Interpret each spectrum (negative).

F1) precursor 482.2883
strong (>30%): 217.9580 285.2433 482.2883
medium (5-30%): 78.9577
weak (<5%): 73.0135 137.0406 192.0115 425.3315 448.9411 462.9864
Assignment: Tentatively the lipid LPE 17:0;O (C22H46NO8P, [M-H]-). This scan alone may not settle the call. The spectrum may be mixed. It comes off at 7.2 min. Collision energy 40.
Fragment ions: m/z 78.9577 O3P-; m/z 285.2433 C17H33O3- (C5H12NO5P lost); m/z 482.2883 C22H45NO8P- precursor

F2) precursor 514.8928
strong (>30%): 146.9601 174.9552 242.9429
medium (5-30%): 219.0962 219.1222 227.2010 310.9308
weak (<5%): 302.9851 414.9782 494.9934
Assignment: Reads as inorganic or metal-containing ion. This scan alone may not settle the call. The spectrum may be mixed. It comes off at 7.2 min. Collision energy 40.

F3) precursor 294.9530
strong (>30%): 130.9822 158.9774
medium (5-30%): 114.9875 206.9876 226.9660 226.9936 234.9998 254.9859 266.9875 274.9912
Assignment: Reads as inorganic or metal-containing ion. The spectrum may be mixed. It comes off at 7.2 min. Collision energy 40.

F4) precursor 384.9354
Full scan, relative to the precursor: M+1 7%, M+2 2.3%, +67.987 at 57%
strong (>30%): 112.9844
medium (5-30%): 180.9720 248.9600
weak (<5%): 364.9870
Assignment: Probably not a sample metabolite as such: salt cluster ion, C6O6F9Na2-. It comes off at 7.2 min. Collision energy 40.

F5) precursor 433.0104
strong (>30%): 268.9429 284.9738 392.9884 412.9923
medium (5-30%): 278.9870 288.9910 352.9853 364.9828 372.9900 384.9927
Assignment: Candidate ion formulas, none certain: C12H9N4O14- (83% of fragment height). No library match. The spectrum may be mixed. It comes off at 7.2 min. Collision energy 40.

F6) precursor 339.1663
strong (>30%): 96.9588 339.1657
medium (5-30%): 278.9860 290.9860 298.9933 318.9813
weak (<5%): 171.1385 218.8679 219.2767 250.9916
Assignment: Likely formula C15H32O4S2 ([M-H]-, ion C15H31O4S2-). This scan alone may not settle the call. The spectrum may be mixed. It comes off at 7.2 min. Collision energy 40.
Fragment ions: m/z 96.9588 HO4S-; m/z 171.1385 C10H19O2- (C5H12O2S2 lost); m/z 339.1657 C15H31O4S2- precursor
Ranked candidates for C15H32O4S2 [M-H]-: CCCCCCCCCCCCSCCCOS(=O)(=O)O (in silico): 0.14; other: 0.86

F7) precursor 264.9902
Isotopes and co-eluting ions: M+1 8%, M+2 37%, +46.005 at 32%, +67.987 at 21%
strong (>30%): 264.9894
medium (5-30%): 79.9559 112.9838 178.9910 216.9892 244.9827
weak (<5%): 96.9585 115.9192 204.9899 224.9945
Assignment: Neutral losses: HF to 244.9827, C3H2O3 to 178.9910. No confident formula. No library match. It comes off at 7.2 min. Collision energy 40.

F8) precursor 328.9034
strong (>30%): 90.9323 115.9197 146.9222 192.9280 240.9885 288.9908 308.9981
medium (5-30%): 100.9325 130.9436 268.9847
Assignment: Reads as inorganic or metal-containing ion. The spectrum may be mixed. It comes off at 7.2 min. Collision energy 40.

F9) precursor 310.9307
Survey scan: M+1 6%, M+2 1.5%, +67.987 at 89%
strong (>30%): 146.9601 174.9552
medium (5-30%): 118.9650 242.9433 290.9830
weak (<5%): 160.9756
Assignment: Reads as inorganic or metal-containing ion. It comes off at 7.2 min. Collision energy 40.

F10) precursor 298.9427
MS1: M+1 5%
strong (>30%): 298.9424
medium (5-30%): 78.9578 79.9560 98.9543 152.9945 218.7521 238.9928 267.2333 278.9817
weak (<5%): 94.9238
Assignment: Reads as inorganic or metal-containing ion. It comes off at 7.2 min. Collision energy 40.

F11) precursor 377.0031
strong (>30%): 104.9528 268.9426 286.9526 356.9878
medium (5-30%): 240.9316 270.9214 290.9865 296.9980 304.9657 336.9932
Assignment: Reads as inorganic or metal-containing ion. The spectrum may be mixed. It comes off at 7.1 min. Collision energy 40.

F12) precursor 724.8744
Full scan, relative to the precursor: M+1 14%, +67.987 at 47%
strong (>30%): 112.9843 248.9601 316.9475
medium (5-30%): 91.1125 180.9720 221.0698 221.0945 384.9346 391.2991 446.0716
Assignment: Probably not a sample metabolite as such: salt cluster ion, C11H7O18F6Na8-. It comes off at 7.2 min. Collision energy 40.

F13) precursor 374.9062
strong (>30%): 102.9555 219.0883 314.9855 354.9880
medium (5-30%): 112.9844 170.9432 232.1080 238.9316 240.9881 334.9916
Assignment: Reads as inorganic or metal-containing ion. This scan alone may not settle the call. The spectrum may be mixed. It comes off at 7.2 min. Collision energy 40.

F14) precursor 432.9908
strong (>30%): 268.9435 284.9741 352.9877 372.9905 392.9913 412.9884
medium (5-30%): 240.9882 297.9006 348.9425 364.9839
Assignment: Candidate ion formulas, none certain: C15H14ClN2O7S2- (82% of fragment height). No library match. The spectrum may be mixed. It comes off at 7.2 min. Collision energy 40.

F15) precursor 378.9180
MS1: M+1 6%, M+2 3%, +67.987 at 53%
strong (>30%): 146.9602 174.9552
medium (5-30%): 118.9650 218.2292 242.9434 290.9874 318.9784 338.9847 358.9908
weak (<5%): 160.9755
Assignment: Reads as inorganic or metal-containing ion. It comes off at 7.1 min. Collision energy 40.

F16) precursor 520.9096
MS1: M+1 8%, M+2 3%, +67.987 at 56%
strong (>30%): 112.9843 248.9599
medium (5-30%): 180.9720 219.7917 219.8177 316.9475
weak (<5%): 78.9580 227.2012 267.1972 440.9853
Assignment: Reads as inorganic or metal-containing ion. It comes off at 7.2 min. Collision energy 40.

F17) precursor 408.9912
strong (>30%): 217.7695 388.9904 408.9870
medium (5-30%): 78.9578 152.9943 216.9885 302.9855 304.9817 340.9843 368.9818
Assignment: Reads as inorganic or metal-containing ion. The spectrum may be mixed. It comes off at 7.2 min. Collision energy 40.

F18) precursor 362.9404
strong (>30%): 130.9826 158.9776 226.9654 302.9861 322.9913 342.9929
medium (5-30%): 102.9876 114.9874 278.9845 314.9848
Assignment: Reads as inorganic or metal-containing ion. The spectrum may be mixed. It comes off at 7.2 min. Collision energy 40.

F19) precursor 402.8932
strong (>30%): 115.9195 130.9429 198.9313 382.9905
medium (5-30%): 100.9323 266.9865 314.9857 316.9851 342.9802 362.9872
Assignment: Reads as inorganic or metal-containing ion. The spectrum may be mixed. It comes off at 7.2 min. Collision energy 40.

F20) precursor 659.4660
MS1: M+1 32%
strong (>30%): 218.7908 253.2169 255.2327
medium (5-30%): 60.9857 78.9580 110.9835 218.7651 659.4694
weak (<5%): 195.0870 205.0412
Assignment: Likely formula C36H69O8P ([M-H]-, ion C36H68O8P-). Class: Glycerophospholipids. It comes off at 7.2 min. Collision energy 40.
Fragment ions: m/z 78.9580 O3P-; m/z 110.9835 CH4O4P-; m/z 253.2169 C16H29O2-; m/z 255.2327 C16H31O2-
Ranked candidates for C36H69O8P [M-H]-: CCCCC=CCCCCCCCCCC(=O)OC(COC(=O)CCCCCCCCCCCCCCC)COP(=O)(O)OC: 0.29; other: 0.71

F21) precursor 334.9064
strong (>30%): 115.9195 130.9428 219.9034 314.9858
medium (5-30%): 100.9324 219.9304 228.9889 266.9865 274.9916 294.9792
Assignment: Reads as inorganic or metal-containing ion. The spectrum may be mixed. It comes off at 7.2 min. Collision energy 40.

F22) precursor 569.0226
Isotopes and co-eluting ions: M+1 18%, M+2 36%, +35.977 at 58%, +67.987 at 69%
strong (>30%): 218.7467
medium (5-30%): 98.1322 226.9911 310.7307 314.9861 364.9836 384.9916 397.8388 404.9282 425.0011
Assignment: Reads as inorganic or metal-containing ion. It comes off at 7.2 min. Collision energy 40.

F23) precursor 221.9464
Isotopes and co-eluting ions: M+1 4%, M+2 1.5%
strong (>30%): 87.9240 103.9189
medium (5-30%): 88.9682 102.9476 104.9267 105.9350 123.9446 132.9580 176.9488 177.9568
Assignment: Reads as inorganic or metal-containing ion. It comes off at 7.2 min. Collision energy 40.

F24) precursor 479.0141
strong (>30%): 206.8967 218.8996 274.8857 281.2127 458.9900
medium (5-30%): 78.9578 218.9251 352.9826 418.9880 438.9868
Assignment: Reads as inorganic or metal-containing ion. The spectrum may be mixed. It comes off at 7.2 min. Collision energy 40.

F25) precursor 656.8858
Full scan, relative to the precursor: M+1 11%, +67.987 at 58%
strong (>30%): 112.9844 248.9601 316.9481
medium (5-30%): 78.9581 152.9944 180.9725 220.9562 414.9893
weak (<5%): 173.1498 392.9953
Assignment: Reads as inorganic or metal-containing ion. It comes off at 7.2 min. Collision energy 40.

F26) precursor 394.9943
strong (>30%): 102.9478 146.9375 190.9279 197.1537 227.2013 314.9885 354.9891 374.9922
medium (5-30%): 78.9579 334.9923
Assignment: No confident formula. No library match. The spectrum may be mixed. It comes off at 7.2 min. Collision energy 40.

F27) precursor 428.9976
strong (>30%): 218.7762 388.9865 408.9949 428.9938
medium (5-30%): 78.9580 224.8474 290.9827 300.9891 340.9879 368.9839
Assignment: Reads as inorganic or metal-containing ion. This scan alone may not settle the call. The spectrum may be mixed. It comes off at 7.2 min. Collision energy 40.

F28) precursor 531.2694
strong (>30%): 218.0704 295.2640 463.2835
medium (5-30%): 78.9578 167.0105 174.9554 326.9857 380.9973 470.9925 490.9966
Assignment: Likely formula C23H45O7P ([M-H+HCOONa]-, ion C24H45NaO9P-). Another ion of the same compound would help confirm this. The spectrum may be mixed. It comes off at 7.2 min. Collision energy 40.
Fragment ions: m/z 78.9578 O3P-; m/z 295.2640 C19H35O2-

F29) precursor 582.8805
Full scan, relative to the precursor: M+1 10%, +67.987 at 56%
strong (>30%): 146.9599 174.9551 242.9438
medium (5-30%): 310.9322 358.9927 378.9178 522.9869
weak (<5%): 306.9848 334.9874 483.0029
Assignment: Reads as inorganic or metal-containing ion. It comes off at 7.2 min. Collision energy 40.

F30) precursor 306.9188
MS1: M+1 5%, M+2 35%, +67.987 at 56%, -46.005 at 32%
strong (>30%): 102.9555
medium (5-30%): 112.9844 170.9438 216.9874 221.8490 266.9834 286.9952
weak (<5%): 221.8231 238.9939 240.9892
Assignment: Reads as inorganic or metal-containing ion. It comes off at 7.2 min. Collision energy 40.

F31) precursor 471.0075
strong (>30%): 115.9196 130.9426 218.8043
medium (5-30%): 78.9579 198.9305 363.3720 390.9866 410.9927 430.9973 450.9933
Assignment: Reads as inorganic or metal-containing ion. This scan alone may not settle the call. The spectrum may be mixed. It comes off at 7.2 min. Collision energy 40.

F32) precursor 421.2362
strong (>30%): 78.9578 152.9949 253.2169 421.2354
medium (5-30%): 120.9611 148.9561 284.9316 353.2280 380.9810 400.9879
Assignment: Probably LPA 17:1, C20H39O7P, as [M-H]-. The spectrum may be mixed. It comes off at 7.2 min. Collision energy 40.
Fragment ions: m/z 78.9578 O3P-; m/z 152.9949 C3H6O5P-; m/z 253.2169 C16H29O2- (C4H9O5P lost); m/z 421.2354 C20H38O7P- precursor

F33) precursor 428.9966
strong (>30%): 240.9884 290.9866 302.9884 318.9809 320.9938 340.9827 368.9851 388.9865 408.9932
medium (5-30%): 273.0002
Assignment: Reads as inorganic or metal-containing ion. This scan alone may not settle the call. The spectrum may be mixed. It comes off at 7.2 min. Collision energy 40.

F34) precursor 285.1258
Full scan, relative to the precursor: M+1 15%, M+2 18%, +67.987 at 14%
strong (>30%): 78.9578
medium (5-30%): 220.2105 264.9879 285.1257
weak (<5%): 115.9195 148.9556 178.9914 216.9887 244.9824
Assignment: Likely formula C14H23O4P ([M-H]-, ion C14H22O4P-). Class: Organic phosphoric acids and derivatives. It comes off at 7.2 min. Collision energy 40.
Fragment ions: m/z 78.9578 O3P-; m/z 285.1257 C14H22O4P- precursor
Ranked candidates for C14H23O4P [M-H]-: (4-octylphenyl) dihydrogen phosphate, CCCCCCCCc1ccc(OP(=O)(O)O)cc1: 0.09; (2,4-ditert-butylphenyl) dihydrogen phosphate, CC(C)(C)c1ccc(OP(=O)(O)O)c(C(C)(C)C)c1: 0.07; other: 0.84

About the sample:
Organism: Edwardsiella tarda
Mass spectrometer: Agilent 6470A
Treatment: exogenous L-arginine
Material: Bacterial cells
Strain: ATCC 15947
Time: 5 h
Medium: M9 minimal medium
Sample metadata: sample source: Wild-type
Study: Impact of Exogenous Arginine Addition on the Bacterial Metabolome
